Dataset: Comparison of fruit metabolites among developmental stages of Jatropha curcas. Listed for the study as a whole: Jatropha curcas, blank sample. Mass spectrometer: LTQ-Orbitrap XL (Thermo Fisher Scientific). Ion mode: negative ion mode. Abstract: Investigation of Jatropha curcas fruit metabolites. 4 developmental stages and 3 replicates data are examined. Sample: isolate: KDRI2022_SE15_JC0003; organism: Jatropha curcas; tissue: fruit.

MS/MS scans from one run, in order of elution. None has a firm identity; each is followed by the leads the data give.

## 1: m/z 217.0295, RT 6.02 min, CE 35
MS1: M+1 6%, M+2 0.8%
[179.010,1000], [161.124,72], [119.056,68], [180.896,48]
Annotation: Best ion formula, uncertain: C6H12ClO6-. The selected precursor is its M+2 isotope peak.

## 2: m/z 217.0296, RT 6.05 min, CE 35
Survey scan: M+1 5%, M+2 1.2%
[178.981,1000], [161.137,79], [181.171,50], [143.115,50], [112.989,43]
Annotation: Best ion formula, uncertain: C6H12ClO6-. The selected precursor is its M+2 isotope peak.

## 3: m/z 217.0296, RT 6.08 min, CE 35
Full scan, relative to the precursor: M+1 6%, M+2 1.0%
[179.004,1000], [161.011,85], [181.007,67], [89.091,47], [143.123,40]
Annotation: Best ion formula, uncertain: C6H12ClO6-. The selected precursor is its M+2 isotope peak.

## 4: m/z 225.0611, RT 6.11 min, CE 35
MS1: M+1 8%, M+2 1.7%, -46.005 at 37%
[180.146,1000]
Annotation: Best ion formula, uncertain: C7H13O8-. Another ion of the same compound would help confirm this. Some main peaks are unassigned, so the spectrum may be mixed.

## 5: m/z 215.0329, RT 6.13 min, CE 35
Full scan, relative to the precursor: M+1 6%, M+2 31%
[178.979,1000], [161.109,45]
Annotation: Best ion formula, uncertain: C6H12ClO6-. This scan alone may not settle the call. Some main peaks are unassigned, so the spectrum may be mixed.

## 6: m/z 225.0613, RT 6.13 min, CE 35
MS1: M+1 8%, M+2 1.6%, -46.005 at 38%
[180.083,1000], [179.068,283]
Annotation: Best ion formula, uncertain: C7H13O8-. Another ion of the same compound would help confirm this. Some main peaks are unassigned, so the spectrum may be mixed.

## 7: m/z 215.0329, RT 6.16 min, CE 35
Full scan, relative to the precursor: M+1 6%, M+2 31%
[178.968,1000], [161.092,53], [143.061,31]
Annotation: Best ion formula, uncertain: C6H12ClO6-. This scan alone may not settle the call. Some main peaks are unassigned, so the spectrum may be mixed.

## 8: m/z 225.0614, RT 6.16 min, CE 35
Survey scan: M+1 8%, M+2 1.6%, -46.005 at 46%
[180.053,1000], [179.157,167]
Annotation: Best ion formula, uncertain: C7H13O8-. Another ion of the same compound would help confirm this. Some main peaks are unassigned, so the spectrum may be mixed.

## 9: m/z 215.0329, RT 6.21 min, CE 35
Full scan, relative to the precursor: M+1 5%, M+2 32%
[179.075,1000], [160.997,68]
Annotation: Best ion formula, uncertain: C6H12ClO6-. This scan alone may not settle the call. Some main peaks are unassigned, so the spectrum may be mixed.

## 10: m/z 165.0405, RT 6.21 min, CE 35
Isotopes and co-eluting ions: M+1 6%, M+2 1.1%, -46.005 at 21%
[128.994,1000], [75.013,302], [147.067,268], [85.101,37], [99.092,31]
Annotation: Best ion formula, uncertain: C5H9O6-. This scan alone may not settle the call. Some main peaks are unassigned, so the spectrum may be mixed.

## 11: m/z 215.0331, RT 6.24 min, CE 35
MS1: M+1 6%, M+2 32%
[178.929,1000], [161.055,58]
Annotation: Best ion formula, uncertain: C6H12ClO6-. This scan alone may not settle the call. Some main peaks are unassigned, so the spectrum may be mixed.

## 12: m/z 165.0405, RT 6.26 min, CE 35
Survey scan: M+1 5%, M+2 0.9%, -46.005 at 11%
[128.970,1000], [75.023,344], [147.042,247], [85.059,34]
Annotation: Best ion formula, uncertain: C5H9O6-. This scan alone may not settle the call. Some main peaks are unassigned, so the spectrum may be mixed.

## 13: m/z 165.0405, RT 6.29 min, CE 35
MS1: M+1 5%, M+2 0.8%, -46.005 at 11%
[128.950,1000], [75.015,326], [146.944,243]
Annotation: Best ion formula, uncertain: C5H9O6-. This scan alone may not settle the call. Some main peaks are unassigned, so the spectrum may be mixed.

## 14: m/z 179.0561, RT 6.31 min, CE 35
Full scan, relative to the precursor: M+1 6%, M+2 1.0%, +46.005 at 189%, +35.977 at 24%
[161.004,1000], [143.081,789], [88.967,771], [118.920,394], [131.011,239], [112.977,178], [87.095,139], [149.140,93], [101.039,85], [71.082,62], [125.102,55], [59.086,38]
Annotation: Best ion formula, uncertain: C6H11O6-. Another ion of the same compound would help confirm this. Some main peaks are unassigned, so the spectrum may be mixed.

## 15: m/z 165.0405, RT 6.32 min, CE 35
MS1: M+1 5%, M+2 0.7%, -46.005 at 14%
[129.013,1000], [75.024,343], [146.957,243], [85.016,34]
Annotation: Best ion formula, uncertain: C5H9O6-. This scan alone may not settle the call. Some main peaks are unassigned, so the spectrum may be mixed.

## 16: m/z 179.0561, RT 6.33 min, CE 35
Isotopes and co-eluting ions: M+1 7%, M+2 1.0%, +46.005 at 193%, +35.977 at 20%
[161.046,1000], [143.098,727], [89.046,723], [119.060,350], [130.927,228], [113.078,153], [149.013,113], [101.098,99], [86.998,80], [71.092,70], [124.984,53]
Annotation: Best ion formula, uncertain: C6H11O6-.
